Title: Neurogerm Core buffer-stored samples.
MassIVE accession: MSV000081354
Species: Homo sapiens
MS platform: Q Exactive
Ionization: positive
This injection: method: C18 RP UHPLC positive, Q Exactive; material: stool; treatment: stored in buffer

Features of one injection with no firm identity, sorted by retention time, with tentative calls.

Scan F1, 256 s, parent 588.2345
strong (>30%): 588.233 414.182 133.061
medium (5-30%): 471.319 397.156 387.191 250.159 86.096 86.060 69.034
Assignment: Best ion formula, uncertain: C27H39N3NaO8S+.
Peak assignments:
  69.034 C4H5O+
  86.060 C4H8NO+
  86.096 C5H12N+
  133.061 C4H9N2O3+
  588.233 precursor

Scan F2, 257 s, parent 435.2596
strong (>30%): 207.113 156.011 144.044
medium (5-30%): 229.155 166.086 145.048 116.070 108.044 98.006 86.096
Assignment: Best ion formula, uncertain: C22H35N4O5+. The call may need more than this one scan.
Peak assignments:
  86.096 C5H12N+
  108.044 C6H6NO+
  116.070 C5H10NO2+
  144.044 C9H6NO+
  166.086 C9H12NO2+
  207.113 C11H15N2O2+
  229.155 C11H21N2O3+

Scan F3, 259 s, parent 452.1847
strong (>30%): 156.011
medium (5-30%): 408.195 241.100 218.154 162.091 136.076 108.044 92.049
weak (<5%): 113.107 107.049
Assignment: C21H30N3O6S+; most likely C21H29N3O6S as [M+H]+. No structure assigned.
Peak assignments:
  92.049 C6H6N+
  107.049 C7H7O+
  108.044 C6H6NO+
  113.107 C6H13N2+
  136.076 C8H10NO+
  156.011 C6H6NO2S+
  162.091 C10H12NO+
  218.154 C14H20NO+
  408.195 C20H30N3O4S+ (loss of CO2)
Ranked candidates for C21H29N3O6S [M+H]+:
  CC(C)CN(CC(O)C(Cc1ccc(O)cc1)NC(=O)O)S(=O)(=O)c1ccc(N)cc1 (in silico) (14%)
  none of these (86%)

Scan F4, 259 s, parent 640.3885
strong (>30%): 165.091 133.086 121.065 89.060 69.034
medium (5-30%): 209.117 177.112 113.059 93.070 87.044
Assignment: Likely OCCOCCOCCOCCOCCOCCOCCOCCOCCOCCOCCOCCOc1ccccc1 (C30H54O13, [M+NH4]+).
Peak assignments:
  69.034 C4H5O+
  87.044 C4H7O2+
  89.060 C4H9O2+ (piece *CCOCCO)
  93.070 C7H9+
  113.059 C6H9O2+
  121.065 C8H9O+ (piece *CCOc1ccccc1)
  133.086 C6H13O3+ (piece *CCOCCOCCO)
  165.091 C10H13O2+ (piece *CCOCCOc1ccccc1)
  177.112 C8H17O4+ (piece *CCOCCOCCOCCO)
  209.117 C12H17O3+ (piece *CCOCCOCCOc1ccccc1)
Ranked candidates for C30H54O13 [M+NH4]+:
  OCCOCCOCCOCCOCCOCCOCCOCCOCCOCCOCCOCCOc1ccccc1 (73%)
  none of these (27%)

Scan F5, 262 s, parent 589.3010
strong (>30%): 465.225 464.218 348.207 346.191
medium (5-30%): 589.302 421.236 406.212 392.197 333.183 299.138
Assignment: C33H41N4O6+; most likely C33H40N4O6 as [M+H]+. No structure assigned.
Peak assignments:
  299.138 C17H19N2O3+
  333.183 C21H23N3O+•
  346.191 C22H24N3O+
  348.207 C22H26N3O+
  392.197 C23H26N3O3+ (loss of C10H15NO3)
  406.212 C24H28N3O3+ (loss of C9H13NO3)
  464.218 C26H30N3O5+ (loss of C7H11NO)
  465.225 C26H31N3O5+•
  589.302 precursor
Ranked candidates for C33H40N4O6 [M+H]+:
  CC=C1C(=CC2=NC(=Cc3[nH]c(CC4NC(=O)C(CC)=C4C)c(C)c3CCC(=O)O)C(CCC(=O)O)=C2C)NC(=O)C1C (in silico) (10%)
  none of these (90%)

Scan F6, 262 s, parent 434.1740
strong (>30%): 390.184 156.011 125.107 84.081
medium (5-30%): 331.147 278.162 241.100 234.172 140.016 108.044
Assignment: Best ion formula, uncertain: C21H28N3O5S+.
Peak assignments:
  84.081 C5H10N+
  108.044 C6H6NO+
  125.107 C7H13N2+
  140.016 C6H6NOS+
  156.011 C6H6NO2S+
  234.172 C14H22N2O+•
  278.162 C15H22N2O3+•
  331.147 C18H23N2O2S+ (loss of C3H5NO3)
  390.184 C20H28N3O3S+ (loss of CO2)

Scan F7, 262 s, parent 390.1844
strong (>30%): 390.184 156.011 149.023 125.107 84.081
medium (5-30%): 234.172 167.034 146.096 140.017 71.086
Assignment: Best ion formula, uncertain: C20H28N3O3S+. This ion alone may not settle the call.
Peak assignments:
  71.086 C5H11+
  84.081 C5H10N+
  125.107 C7H13N2+
  140.017 C6H6NOS+
  146.096 C10H12N+
  149.023 C8H5O3+
  156.011 C6H6NO2S+
  234.172 C14H22N2O+•
  390.184 precursor

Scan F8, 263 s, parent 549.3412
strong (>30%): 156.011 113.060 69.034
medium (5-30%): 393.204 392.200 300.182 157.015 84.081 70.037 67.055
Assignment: Low-mass fragments fit 113.060 C6H9O2+, 84.081 C5H10N+, 69.034 C4H5O+, 67.055 C5H7+.

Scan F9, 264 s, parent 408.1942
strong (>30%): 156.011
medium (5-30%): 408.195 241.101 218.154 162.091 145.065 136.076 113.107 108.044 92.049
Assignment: C20H30N3O4S+; most likely C20H29N3O4S as [M+H]+. No structure assigned. Likely class: Benzene and substituted derivatives.
Peak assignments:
  92.049 C6H6N+
  108.044 C6H6NO+
  113.107 C6H13N2+
  136.076 C8H10NO+
  145.065 C10H9O+
  156.011 C6H6NO2S+
  162.091 C10H12NO+
  218.154 C14H20NO+ (loss of C6H10N2O3S)
  408.195 precursor
Ranked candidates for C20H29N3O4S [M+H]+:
  CC(C)CN(CC(O)C(N)C(O)c1ccccc1)S(=O)(=O)c1ccc(N)cc1 (in silico) (6%)
  CC(C)(O)CN(CC(O)C(N)Cc1ccccc1)S(=O)(=O)c1ccc(N)cc1 (6%)
  CC(C)CN(CC(O)C(N)Cc1cccc(O)c1)S(=O)(=O)c1ccc(N)cc1 (in silico) (5%)
  CC(C)CN(CC(O)C(N)Cc1ccccc1O)S(=O)(=O)c1ccc(N)cc1 (in silico) (4%)
  none of these (79%)

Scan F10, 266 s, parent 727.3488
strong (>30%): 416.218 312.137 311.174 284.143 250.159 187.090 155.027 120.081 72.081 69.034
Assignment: Low-mass fragments fit 120.081 C8H10N+, 72.081 C4H10N+, 69.034 C4H5O+. Possible markers: 120.081 (phenylalanine immonium).

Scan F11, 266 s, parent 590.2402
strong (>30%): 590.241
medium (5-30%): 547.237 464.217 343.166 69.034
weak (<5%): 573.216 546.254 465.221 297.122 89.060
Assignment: Low-mass fragments fit 89.060 C4H9O2+, 69.034 C4H5O+. Possible markers: 89.060 (polyethylene glycol unit).

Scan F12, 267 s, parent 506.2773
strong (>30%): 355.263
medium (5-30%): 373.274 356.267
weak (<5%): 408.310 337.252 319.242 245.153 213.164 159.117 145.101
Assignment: Best ion formula, uncertain: C24H44NO8S+. This scan alone may not settle the call.

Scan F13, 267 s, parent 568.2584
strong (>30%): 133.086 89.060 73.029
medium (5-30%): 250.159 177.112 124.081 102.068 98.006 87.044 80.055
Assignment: Low-mass fragments fit 133.086 C6H13O3+, 89.060 C4H9O2+, 87.044 C4H7O2+, 73.029 C3H5O2+. Possible markers: 133.086 (polyethylene glycol unit), 89.060 (polyethylene glycol unit).

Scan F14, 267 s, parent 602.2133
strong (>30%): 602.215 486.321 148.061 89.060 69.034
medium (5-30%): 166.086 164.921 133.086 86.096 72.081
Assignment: Low-mass fragments fit 89.060 C4H9O2+, 86.096 C5H12N+, 72.081 C4H10N+, 69.034 C4H5O+. Possible markers: 89.060 (polyethylene glycol unit), 86.096 (leucine or isoleucine immonium).

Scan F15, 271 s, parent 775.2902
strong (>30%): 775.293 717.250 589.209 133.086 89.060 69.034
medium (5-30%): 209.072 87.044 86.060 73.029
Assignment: C37H48N6NaO7S2+; most likely C37H48N6O7S2 as [M+Na]+. No structure assigned. Likely class: Carboxylic acids and derivatives. This ion alone may not settle the call.
Peak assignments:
  69.034 C4H5O+
  73.029 C3H5O2+
  86.060 C4H8NO+
  87.044 C4H7O2+
  775.293 precursor
